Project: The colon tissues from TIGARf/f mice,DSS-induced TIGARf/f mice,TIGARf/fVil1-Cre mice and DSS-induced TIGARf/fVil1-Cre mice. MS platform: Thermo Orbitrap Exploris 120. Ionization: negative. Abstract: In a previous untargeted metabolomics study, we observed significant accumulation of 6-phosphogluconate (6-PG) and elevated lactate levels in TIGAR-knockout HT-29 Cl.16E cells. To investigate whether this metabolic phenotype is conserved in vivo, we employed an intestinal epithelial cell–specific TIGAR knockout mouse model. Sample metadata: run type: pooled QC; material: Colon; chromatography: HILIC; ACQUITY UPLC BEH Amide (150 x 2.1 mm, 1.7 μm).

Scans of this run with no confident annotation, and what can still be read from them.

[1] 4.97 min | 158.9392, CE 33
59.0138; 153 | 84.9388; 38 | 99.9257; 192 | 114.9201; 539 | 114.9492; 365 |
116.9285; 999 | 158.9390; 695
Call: Reads as inorganic or metal-containing ion.

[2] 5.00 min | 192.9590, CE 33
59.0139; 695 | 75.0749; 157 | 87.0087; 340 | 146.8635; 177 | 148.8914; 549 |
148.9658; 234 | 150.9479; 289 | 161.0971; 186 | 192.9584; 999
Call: Reads as inorganic or metal-containing ion. A better scan would help confirm this. The spectrum may be mixed.

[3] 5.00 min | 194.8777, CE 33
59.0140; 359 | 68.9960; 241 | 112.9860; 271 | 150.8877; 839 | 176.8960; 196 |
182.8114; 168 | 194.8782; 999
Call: Mass differences fit CO2 to 150.8877. The spectrum may be mixed.
